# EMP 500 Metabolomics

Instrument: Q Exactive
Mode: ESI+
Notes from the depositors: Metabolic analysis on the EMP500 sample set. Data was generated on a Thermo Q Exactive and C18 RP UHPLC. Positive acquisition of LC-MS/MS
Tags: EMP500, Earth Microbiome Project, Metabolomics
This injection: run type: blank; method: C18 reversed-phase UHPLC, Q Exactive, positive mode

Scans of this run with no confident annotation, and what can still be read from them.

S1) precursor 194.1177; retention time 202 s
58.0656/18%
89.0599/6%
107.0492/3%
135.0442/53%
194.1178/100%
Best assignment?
C11H16NO2+; most likely C11H16NO2 as [M]+. No structure assigned.
Structure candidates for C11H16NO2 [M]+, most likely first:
  (4-carboxyphenyl)methyl-trimethylazanium, C[N+](C)(C)Cc1ccc(C(=O)O)cc1, p=57%
  (3-carboxyphenyl)methyl-trimethylazanium, C[N+](C)(C)Cc1cccc(C(=O)O)c1, p=6%
  other, p=37%
Peak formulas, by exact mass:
  194.1178 = C11H16NO2+ precursor
  135.0442 = C8H7O2+ (C3H9N lost)
  107.0492 = C7H7O+ (C4H9NO lost)
  58.0656 = C3H8N+ (C8H8O2 lost)

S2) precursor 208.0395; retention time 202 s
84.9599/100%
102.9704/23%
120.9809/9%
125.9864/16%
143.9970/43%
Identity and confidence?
Reads as calcium adduct ion (CaC7H10N3O2+).

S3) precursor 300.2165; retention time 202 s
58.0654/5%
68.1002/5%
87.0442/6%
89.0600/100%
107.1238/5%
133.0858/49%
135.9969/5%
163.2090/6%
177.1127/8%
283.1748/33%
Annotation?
C16H30NO4+; most likely C16H26O4 as [M+NH4]+. No structure assigned. This scan alone may not settle the call.
Peak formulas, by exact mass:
  87.0442 = C4H7O2+

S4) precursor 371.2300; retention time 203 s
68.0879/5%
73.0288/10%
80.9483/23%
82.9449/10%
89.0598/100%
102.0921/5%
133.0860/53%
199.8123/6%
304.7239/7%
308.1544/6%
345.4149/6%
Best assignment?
Fragments with one fitting formula: 102.0921 C5H12NO+, 89.0598 C4H9O2+, 73.0288 C3H5O2+. No confident formula. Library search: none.

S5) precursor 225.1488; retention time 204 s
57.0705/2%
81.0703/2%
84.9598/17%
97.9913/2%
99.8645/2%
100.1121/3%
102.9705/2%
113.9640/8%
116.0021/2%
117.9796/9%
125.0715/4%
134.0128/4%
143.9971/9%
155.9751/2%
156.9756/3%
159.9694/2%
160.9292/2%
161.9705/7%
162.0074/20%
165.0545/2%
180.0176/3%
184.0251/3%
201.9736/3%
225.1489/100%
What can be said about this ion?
The ion is C13H21O3+. This scan alone may not settle the call.

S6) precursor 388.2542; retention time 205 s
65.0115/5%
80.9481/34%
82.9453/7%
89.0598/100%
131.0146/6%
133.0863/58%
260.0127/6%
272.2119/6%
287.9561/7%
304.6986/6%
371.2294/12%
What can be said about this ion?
Likely Octaethylene glycol, OCCOCCOCCOCCOCCOCCOCCOCCO or a close isomer (C16H34O9, [M+NH4]+).
Structure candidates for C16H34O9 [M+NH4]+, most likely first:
  Octaethylene glycol, OCCOCCOCCOCCOCCOCCOCCOCCO, p=32%
  other, p=68%
Peak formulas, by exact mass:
  371.2294 = C16H35O9+ (NH3 lost)
  133.0863 = C6H13O3+
  89.0598 = C4H9O2+

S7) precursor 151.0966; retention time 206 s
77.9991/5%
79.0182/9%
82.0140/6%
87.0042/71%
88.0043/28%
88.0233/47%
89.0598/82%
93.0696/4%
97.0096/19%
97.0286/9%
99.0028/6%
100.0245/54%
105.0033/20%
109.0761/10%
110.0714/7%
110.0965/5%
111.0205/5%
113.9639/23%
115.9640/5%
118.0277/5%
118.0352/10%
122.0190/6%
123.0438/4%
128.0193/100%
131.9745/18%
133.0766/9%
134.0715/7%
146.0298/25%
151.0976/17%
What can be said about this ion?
The ion is C6H15O4+. Some main peaks are unassigned, so the spectrum may be mixed.

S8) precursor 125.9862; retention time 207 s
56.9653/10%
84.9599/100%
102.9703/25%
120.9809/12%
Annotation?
Reads as calcium adduct ion (CaC3H4NO2+).
